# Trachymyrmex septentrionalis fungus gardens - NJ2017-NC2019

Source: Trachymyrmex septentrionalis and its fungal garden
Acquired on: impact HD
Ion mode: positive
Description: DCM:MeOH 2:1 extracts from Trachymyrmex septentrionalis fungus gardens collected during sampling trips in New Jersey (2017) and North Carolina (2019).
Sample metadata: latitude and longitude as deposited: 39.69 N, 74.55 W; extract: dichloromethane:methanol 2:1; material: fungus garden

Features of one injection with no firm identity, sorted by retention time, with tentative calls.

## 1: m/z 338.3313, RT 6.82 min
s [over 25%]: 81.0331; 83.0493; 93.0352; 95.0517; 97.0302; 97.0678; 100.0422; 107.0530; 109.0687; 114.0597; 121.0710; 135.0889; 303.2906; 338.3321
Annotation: By mass alone: 83.0493 C5H7O+, 81.0331 C5H5O+. Formula: undetermined. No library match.

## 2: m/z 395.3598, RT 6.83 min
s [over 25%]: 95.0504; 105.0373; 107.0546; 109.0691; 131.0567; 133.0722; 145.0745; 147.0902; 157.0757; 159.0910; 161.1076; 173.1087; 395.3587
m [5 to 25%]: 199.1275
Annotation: By mass alone: 161.1076 C10H13N2+, 157.0757 C10H9N2+. Formula: undetermined. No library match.

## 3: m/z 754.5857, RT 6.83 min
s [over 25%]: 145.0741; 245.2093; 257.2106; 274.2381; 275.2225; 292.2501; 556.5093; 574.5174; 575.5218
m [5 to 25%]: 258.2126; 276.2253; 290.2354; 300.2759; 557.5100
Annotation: Formula: undetermined. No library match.

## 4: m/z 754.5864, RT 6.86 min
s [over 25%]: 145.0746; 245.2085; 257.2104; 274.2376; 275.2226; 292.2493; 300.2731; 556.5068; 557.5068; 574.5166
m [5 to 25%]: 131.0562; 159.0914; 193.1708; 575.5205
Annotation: By mass alone: 159.0914 C10H11N2+. Often a marker: 159.0914 (tryptophan immonium); isomers are possible. Formula: undetermined. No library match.

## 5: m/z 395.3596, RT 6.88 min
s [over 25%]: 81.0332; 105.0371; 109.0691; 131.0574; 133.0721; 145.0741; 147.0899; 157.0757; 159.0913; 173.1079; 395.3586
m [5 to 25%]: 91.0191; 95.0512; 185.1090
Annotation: By mass alone: 159.0913 C10H11N2+, 157.0757 C10H9N2+, 81.0332 C5H5O+. Often a marker: 159.0913 (tryptophan immonium); isomers are possible. Formula: undetermined. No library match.

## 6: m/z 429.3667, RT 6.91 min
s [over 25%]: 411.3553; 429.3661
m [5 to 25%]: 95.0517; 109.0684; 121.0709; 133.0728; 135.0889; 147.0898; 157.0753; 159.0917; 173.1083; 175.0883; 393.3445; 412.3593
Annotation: Losses from the precursor: H2O to 411.3553, 2 H2O to 393.3445. By mass alone: 159.0917 C10H11N2+. Often a marker: 159.0917 (tryptophan immonium); isomers are possible. Formula: undetermined. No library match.

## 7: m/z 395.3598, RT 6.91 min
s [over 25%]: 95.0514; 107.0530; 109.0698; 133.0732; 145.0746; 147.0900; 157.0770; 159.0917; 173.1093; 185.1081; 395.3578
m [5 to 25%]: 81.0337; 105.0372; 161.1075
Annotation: By mass alone: 161.1075 C10H13N2+, 159.0917 C10H11N2+, 81.0337 C5H5O+. Often a marker: 159.0917 (tryptophan immonium); isomers are possible. Formula: undetermined. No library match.

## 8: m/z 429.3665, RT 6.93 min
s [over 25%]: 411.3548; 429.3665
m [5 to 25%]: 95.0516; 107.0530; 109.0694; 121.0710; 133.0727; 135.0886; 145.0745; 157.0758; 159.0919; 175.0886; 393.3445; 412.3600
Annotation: Losses from the precursor: H2O to 411.3548, 2 H2O to 393.3445. By mass alone: 159.0919 C10H11N2+, 157.0758 C10H9N2+. Often a marker: 159.0919 (tryptophan immonium); isomers are possible. Formula: undetermined. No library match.

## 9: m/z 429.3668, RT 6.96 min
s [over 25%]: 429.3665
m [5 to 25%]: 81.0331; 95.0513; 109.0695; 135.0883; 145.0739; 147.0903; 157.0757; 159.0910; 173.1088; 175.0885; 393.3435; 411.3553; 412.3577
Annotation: Losses from the precursor: H2O to 411.3553. By mass alone: 157.0757 C10H9N2+, 81.0331 C5H5O+. Formula: undetermined. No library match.

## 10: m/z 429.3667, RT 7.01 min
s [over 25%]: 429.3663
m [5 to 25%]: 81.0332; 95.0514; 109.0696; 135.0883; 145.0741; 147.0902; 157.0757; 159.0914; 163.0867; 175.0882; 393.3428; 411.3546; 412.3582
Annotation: Losses from the precursor: H2O to 411.3546. By mass alone: 159.0914 C10H11N2+, 157.0757 C10H9N2+, 81.0332 C5H5O+. Often a marker: 159.0914 (tryptophan immonium); isomers are possible. Formula: undetermined. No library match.

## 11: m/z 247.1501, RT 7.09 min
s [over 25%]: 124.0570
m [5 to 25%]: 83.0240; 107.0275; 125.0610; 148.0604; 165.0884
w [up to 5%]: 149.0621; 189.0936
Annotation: Formula: undetermined. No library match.

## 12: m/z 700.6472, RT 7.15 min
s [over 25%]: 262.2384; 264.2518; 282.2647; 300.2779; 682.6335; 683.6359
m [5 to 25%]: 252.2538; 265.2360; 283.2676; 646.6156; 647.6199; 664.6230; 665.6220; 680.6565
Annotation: Losses from the precursor: 3 H2O to 646.6156. Formula: undetermined. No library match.

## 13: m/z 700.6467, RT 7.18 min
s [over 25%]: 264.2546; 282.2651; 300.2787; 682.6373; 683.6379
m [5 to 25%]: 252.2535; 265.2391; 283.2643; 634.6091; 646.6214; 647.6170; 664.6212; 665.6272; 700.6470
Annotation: Best ion formula, uncertain: C42H86NO6+. A better scan would help confirm this.

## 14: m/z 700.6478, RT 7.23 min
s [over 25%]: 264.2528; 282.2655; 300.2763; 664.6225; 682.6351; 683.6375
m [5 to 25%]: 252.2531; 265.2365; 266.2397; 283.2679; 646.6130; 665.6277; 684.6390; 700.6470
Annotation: Best ion formula, uncertain: C42H86NO6+. A better scan would help confirm this. Some main peaks are unassigned, so the spectrum may be mixed.

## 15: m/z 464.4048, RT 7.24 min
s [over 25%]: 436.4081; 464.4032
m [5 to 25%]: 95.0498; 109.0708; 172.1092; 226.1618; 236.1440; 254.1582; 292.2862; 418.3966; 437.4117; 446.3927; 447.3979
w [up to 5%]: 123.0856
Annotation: Losses from the precursor: H2O to 446.3927, CO to 436.4081. Formula: undetermined. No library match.

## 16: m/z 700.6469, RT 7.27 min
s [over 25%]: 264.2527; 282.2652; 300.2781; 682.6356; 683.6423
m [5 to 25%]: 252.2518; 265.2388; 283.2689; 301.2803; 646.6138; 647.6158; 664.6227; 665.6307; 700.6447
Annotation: Best ion formula, uncertain: C42H86NO6+. A better scan would help confirm this. Some main peaks are unassigned, so the spectrum may be mixed.

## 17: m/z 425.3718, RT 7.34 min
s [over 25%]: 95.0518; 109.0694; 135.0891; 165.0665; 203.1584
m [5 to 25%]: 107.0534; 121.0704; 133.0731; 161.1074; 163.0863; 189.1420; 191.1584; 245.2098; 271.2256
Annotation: By mass alone: 161.1074 C10H13N2+. Formula: undetermined. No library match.

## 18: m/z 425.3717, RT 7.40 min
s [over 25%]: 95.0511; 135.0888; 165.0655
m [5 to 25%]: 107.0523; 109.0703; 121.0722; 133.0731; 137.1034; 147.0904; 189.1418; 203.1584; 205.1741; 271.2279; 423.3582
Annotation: By mass alone: 165.0655 C8H9N2O2+. Formula: undetermined. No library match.

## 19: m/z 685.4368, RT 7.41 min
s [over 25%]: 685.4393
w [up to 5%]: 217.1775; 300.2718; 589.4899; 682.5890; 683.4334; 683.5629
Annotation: Composition C42H63NaO4P+; not identified further. This ion alone may not settle the call.

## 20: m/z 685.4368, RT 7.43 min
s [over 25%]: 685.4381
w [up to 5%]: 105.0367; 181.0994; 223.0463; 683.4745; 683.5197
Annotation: Composition C42H63NaO4P+; not identified further. This ion alone may not settle the call.

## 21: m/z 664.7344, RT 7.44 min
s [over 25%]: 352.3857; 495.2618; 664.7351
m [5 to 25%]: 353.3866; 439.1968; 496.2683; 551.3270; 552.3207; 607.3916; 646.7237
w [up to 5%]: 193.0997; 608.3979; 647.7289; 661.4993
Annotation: Losses from the precursor: H2O to 646.7237. Formula: undetermined. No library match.

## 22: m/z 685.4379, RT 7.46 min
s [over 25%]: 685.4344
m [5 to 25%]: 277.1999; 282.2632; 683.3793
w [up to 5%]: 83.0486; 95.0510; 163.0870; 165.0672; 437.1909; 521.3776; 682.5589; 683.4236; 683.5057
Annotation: Composition C42H63NaO4P+; not identified further. This ion alone may not settle the call.

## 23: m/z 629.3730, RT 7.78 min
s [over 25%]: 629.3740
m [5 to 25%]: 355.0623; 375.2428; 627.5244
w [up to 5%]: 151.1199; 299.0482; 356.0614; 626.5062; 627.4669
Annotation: Best ion formula, uncertain: C38H55NaO4P+. This ion alone may not settle the call.

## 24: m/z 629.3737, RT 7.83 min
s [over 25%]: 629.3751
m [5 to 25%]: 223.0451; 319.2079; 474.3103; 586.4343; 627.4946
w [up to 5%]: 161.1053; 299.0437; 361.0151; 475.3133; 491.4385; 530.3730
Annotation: Best ion formula, uncertain: C38H55NaO4P+. This ion alone may not settle the call.

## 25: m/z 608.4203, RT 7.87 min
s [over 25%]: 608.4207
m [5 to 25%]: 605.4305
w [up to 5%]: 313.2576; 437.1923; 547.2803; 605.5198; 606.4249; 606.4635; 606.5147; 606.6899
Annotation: Best ion formula, uncertain: C36H60NNaO3P+. This ion alone may not settle the call.

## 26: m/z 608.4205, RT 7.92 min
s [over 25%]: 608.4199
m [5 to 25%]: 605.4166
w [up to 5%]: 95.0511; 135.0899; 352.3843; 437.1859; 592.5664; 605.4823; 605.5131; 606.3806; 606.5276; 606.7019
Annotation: Best ion formula, uncertain: C36H60NNaO3P+. This ion alone may not settle the call.

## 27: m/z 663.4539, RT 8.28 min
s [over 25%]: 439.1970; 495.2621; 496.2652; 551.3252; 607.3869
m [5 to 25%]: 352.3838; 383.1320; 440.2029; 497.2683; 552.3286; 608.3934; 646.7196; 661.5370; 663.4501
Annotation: Composition C42H64O4P+; not identified further. A better scan would help confirm this.

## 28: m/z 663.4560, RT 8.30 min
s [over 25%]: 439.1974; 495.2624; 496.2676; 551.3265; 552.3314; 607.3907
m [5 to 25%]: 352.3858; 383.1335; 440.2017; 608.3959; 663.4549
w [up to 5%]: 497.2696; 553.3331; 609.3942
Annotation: Composition C42H64O4P+; not identified further. A better scan would help confirm this.

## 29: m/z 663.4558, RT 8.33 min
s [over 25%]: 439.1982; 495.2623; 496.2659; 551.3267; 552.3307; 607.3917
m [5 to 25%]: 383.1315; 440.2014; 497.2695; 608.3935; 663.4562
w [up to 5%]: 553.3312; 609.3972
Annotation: Composition C42H64O4P+; not identified further. A better scan would help confirm this.
